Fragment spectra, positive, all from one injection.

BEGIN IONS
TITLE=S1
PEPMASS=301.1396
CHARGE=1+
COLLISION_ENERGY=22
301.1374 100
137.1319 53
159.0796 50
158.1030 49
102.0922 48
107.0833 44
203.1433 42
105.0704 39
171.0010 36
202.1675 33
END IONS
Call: Tentative composition C16H22NaO4+. Much of the strong signal is not assigned to this ion. Retention 6.8 min.

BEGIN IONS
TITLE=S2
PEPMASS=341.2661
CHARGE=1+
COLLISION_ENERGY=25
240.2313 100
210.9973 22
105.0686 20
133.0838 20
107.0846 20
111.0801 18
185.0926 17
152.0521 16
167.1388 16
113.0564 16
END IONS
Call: Fragments with one fitting formula: 111.0801 C7H11O+, 107.0846 C8H11+. No confident formula. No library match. Retention 7.1 min.

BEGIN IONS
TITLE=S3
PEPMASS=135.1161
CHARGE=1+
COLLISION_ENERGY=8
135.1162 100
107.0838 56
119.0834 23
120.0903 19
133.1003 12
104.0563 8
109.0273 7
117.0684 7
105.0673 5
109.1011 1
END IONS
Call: The ion is C10H15+. Possibly formed in the source. Retention 6.9 min.

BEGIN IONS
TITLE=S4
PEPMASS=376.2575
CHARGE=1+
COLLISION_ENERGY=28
376.2557 100 precursor
135.1163 84 C10H15+
302.1843 50 C17H24N3O2+
107.0851 48 C8H11+
109.0642 34 C7H9O+
109.1002 32 C8H13+
209.1276 29 C11H17N2O2+
275.1720 26
293.1830 22
292.1998 22 C16H26N3O2+
END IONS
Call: Ion C21H34N3O3+, likely [M+H]+ of C21H33N3O3; structure open. The spectrum may be mixed. Retention 7.1 min.
Chance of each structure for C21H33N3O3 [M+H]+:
- CC(C)(C)C(=O)Nc1cc(NC(=O)C(C)(C)C)cc(NC(=O)C(C)(C)C)c1 (47%)
- N-[3,5-bis(2-methylbutanoylamino)phenyl]-2-methylbutanamide, CCC(C)C(=O)Nc1cc(NC(=O)C(C)CC)cc(NC(=O)C(C)CC)c1 (3%)
- CC(C)CC(=O)Nc1cc(NC(=O)C(C)(C)C)cc(NC(=O)C(C)(C)C)c1 (3%)
- something else (47%)

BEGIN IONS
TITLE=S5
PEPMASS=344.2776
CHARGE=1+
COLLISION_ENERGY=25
240.2309 100 C15H30NO+
241.2341 23
344.2786 10 precursor
144.0984 9
183.1736 7 C12H23O+
285.2055 6
149.1291 5
145.1031 4
109.0999 4
263.1737 3
END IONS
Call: Tentative composition C19H38NO4+. Retention 6.9 min.

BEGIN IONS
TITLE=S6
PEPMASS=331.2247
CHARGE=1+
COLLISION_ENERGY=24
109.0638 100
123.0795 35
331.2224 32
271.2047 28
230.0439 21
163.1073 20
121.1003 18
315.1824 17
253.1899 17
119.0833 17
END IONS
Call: The ion is C21H31O3+. Retention 7.0 min.

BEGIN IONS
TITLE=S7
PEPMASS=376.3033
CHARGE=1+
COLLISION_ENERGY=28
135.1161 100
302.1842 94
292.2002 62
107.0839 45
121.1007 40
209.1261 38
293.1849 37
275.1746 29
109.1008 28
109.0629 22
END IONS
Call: Tentative composition C20H42NO5+. This spectrum alone may not be enough to confirm it. The spectrum may be mixed. Retention 6.8 min.

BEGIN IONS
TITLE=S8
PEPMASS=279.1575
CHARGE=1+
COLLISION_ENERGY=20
149.0225 100 C8H5O3+
201.0450 6
150.0258 4
167.0841 3
121.0281 2
195.0784 2
END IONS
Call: Ion C16H23O4+, likely [M+H]+ of C16H22O4; structure open. Retention 6.9 min.
Chance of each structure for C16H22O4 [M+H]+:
- Dibutyl phthalate, CCCCOC(=O)c1ccccc1C(=O)OCCCC (30%)
- Diisobutyl phthalate, CC(C)COC(=O)c1ccccc1C(=O)OCC(C)C (6%)
- something else (64%)

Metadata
Organism or sample type: Homo sapiens
Mass spectrometer: Agilent 6550 QTOF
Method: RPLC positive mode
Material: follicular fluid
This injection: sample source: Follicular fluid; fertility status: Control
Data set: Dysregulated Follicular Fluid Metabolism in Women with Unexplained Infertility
